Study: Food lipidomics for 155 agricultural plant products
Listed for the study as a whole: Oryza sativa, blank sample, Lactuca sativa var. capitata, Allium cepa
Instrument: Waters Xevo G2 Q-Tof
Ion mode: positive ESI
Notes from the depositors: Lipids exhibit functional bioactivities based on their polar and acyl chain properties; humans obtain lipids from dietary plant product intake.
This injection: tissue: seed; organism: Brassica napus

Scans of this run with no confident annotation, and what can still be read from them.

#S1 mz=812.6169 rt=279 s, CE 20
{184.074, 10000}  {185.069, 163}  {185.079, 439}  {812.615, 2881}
C46H87NO8P+; most likely C46H86NO8P as [M+H]+. No structure assigned. Likely class: Glycerophospholipids. This scan alone may not settle the call.
Peaks:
184.074: C5H15NO4P+
812.615: C46H87NO8P+ (precursor)

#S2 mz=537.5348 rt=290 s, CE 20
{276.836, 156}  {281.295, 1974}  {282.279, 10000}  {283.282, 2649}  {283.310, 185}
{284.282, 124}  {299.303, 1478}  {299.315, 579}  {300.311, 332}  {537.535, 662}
[M+H]+ of C34H68N2O2; a weak lead is N-[2-(hexadecanoylamino)ethyl]hexadecanamide, CCCCCCCCCCCCCCCC(=O)NCCNC(=O)CCCCCCCCCCCCCCC or something close to it. Likely class: Fatty Acyls.
Possible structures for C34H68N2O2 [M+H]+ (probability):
N-[2-(hexadecanoylamino)ethyl]hexadecanamide, CCCCCCCCCCCCCCCC(=O)NCCNC(=O)CCCCCCCCCCCCCCC 0.68
something else 0.32
Peaks:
281.295: C18H37N2+
282.279: C18H36NO+
537.535: C34H69N2O2+ (precursor)

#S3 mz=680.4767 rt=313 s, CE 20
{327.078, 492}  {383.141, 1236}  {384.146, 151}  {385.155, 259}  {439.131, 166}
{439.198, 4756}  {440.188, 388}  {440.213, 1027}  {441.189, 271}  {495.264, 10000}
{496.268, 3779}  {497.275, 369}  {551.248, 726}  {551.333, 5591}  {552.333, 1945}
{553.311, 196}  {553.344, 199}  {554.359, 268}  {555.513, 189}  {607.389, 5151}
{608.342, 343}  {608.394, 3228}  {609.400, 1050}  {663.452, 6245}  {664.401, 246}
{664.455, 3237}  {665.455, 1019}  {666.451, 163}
[M+NH4]+ of C42H63O4P, probably Tris(2,4-di-tert-butylphenyl)phosphate, CC(C)(C)c1ccc(OP(=O)(Oc2ccc(C(C)(C)C)cc2C(C)(C)C)Oc2ccc(C(C)(C)C)cc2C(C)(C)C)c(C(C)(C)C)c1. This scan alone may not settle the call.
Possible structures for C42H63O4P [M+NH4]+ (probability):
Tris(2,4-di-tert-butylphenyl)phosphate, CC(C)(C)c1ccc(OP(=O)(Oc2ccc(C(C)(C)C)cc2C(C)(C)C)Oc2ccc(C(C)(C)C)cc2C(C)(C)C)c(C(C)(C)C)c1 0.75
something else 0.25
Peaks:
327.078: C18H16O4P+
383.141: C22H24O4P+
440.213: C26H33O4P+•
495.264: C30H40O4P+
552.333: C34H49O4P+•
607.389: C38H56O4P+
663.452: C42H64O4P+
665.455: C41H64NO4P+•

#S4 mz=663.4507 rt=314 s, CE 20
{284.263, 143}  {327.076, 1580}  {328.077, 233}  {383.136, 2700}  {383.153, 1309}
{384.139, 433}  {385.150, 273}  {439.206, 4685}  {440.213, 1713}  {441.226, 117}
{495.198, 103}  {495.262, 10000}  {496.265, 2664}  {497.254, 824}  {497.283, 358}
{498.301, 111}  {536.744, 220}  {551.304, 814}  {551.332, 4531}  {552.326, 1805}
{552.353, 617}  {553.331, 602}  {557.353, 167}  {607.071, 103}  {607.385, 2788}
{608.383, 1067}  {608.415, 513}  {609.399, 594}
Composition C42H64O4P+; not identified further. This scan alone may not settle the call.

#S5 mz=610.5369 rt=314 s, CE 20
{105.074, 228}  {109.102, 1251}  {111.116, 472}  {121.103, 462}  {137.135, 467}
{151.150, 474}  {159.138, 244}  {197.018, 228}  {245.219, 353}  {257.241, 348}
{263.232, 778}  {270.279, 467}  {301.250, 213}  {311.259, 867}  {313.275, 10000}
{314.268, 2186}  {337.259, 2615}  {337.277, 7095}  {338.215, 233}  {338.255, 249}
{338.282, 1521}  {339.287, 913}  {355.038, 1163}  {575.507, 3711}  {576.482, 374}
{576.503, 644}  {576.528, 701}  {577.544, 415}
Composition C37H72NO5+; not identified further. Likely class: Glycerolipids. This scan alone may not settle the call.
Peaks:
109.102: C8H13+
270.279: C17H36NO+
311.259: C19H35O3+
313.275: C19H37O3+
314.268: C18H36NO3+

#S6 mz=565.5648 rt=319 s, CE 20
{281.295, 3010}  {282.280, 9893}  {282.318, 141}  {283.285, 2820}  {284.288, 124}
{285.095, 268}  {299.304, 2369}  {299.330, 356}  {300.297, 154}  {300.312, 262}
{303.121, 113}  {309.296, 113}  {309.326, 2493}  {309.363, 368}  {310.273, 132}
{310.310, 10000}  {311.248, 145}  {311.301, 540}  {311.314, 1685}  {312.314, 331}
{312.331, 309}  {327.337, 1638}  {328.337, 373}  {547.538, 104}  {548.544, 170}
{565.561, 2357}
[M+H]+ of C36H72N2O2; probably N-[2-(hexadecanoylamino)ethyl]octadecanamide, CCCCCCCCCCCCCCCCCC(=O)NCCNC(=O)CCCCCCCCCCCCCCC or a near isomer. Likely class: Fatty Acyls.
Possible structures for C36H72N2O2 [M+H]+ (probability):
N-[2-(hexadecanoylamino)ethyl]octadecanamide, CCCCCCCCCCCCCCCCCC(=O)NCCNC(=O)CCCCCCCCCCCCCCC 0.73
something else 0.27
Peaks:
281.295: C18H37N2+
282.280: C18H36NO+
299.304: C18H39N2O+
309.326: C20H41N2+
310.310: C20H40NO+
327.337: C20H43N2O+
565.561: C36H73N2O2+ (precursor)

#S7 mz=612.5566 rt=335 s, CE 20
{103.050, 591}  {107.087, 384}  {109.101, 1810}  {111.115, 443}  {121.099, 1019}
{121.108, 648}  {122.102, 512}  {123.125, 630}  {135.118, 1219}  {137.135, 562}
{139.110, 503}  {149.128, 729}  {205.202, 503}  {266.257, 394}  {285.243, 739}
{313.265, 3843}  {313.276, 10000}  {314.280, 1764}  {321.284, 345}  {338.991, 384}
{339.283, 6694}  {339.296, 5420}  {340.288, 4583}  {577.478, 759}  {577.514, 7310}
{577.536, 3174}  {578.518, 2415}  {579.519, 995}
Composition C37H74NO5+; not identified further. This scan alone may not settle the call.

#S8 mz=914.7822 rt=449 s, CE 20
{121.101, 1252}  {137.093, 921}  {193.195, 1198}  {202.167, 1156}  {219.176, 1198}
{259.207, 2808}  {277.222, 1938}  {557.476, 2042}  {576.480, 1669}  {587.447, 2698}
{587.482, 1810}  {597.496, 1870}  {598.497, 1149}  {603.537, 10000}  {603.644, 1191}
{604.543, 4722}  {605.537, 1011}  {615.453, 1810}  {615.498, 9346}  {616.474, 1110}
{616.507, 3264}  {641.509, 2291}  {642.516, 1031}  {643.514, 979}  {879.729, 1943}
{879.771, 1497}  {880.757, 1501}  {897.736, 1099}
Best ion formula, uncertain: C57H104NO7+.
Peaks:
121.101: C9H13+
193.195: C14H25+
557.476: C33H65O6+
576.480: C32H66NO7+
598.497: C39H66O4+•
603.537: C39H71O4+
603.644: C42H83O+
605.537: C35H73O7+
615.453: C37H61NO6+•
615.498: C39H67O5+
616.507: C39H68O5+•
879.771: C57H101NO5+•

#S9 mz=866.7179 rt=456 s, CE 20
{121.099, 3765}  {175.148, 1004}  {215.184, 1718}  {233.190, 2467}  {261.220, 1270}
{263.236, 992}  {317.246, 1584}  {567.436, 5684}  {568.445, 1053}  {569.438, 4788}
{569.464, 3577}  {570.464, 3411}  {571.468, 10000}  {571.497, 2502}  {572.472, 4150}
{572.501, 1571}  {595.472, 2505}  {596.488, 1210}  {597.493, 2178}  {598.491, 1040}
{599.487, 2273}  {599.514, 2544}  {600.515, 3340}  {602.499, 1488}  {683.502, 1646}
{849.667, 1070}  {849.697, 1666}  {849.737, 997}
Composition C55H96NO6+; not identified further. This scan alone may not settle the call.

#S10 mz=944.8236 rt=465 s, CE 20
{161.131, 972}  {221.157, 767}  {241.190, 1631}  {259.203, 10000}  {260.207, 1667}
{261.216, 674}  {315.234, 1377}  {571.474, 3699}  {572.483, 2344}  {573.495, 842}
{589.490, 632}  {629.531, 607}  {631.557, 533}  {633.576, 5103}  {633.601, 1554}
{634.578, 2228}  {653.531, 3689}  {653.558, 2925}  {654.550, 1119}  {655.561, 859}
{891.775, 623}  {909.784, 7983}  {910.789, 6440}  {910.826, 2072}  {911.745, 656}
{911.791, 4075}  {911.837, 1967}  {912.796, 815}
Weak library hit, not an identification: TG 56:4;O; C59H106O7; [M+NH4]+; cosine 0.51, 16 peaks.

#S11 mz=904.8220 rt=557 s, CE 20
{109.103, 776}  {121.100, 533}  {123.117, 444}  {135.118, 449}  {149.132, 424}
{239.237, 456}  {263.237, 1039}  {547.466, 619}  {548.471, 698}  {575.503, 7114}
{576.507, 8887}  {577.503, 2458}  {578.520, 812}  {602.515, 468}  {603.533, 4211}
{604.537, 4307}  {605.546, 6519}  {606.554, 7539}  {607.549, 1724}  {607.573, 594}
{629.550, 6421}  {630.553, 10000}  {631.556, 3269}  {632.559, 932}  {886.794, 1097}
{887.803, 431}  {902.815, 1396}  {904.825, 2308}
Composition C57H108NO6+; not identified further. What was isolated is the M+2 isotope of that ion.

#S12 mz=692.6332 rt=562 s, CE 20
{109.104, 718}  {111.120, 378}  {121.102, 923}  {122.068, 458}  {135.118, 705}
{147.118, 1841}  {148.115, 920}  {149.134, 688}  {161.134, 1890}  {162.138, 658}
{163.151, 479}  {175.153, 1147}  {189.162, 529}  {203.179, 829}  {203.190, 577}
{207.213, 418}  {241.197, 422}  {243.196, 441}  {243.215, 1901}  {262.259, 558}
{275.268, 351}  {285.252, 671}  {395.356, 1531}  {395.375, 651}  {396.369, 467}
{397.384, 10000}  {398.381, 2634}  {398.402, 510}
[M+NH4]+ of C47H78O2; a weak lead is CCCCCC=CCC=CCC=CCCCCC(=O)OC1CCC2(C)C(=CCC3C2CCC2(C)C(C(C)CCC(CC)C(C)C)CCC32)C1 or something close to it. Likely class: Steroids and steroid derivatives.
Possible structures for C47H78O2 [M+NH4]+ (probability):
SE 29:1/18:3, CCC=CCC=CCC=CCCCCCCCC(=O)OC1CCC2(C)C(=CCC3C2CCC2(C)C(C(C)CCC(CC)C(C)C)CCC32)C1 0.24
CCCCCC=CCC=CCC=CCCCCC(=O)OC1CCC2(C)C(=CCC3C2CCC2(C)C(C(C)CCC(CC)C(C)C)CCC32)C1 0.16
CCC=CCC=CCC=CCCCCCCCCC(=O)OC1CCC2(C)C(=CCC3C2CCC2(C)C(C(C)CCC(C)C(C)C)CCC32)C1 0.10
something else 0.50
Peaks:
135.118: C10H15+
203.179: C15H23+
241.197: C18H25+
395.356: C28H45N+•
397.384: C29H49+
398.402: C25H52NO2+

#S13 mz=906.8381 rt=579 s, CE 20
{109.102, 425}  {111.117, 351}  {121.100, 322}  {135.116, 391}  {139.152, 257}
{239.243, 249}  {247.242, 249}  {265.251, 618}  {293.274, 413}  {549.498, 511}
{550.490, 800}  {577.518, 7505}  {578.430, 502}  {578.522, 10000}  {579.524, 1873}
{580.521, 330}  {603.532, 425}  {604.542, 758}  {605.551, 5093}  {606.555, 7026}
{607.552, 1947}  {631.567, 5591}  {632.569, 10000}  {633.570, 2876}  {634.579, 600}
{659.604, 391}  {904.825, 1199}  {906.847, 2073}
Composition C57H110NO6+; not identified further. What was isolated is the M+2 isotope of that ion.

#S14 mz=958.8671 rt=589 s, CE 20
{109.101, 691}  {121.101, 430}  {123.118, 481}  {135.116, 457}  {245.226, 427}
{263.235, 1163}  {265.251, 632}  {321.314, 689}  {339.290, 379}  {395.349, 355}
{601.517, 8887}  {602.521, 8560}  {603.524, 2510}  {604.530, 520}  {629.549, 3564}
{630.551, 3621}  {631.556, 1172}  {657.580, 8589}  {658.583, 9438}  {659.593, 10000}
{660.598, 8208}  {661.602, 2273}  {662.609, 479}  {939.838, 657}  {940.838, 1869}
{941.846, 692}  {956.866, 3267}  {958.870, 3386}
Composition C61H114NO6+; not identified further. What was isolated is the M+2 isotope of that ion.

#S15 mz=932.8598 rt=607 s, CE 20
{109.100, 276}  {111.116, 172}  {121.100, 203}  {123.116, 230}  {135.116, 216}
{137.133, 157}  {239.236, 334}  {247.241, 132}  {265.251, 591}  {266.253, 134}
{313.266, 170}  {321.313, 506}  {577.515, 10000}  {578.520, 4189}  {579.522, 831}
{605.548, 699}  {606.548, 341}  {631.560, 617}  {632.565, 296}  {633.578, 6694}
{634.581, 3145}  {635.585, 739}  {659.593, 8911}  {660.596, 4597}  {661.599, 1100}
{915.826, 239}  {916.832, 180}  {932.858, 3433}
Composition C59H114NO6+; not identified further. This scan alone may not settle the call.
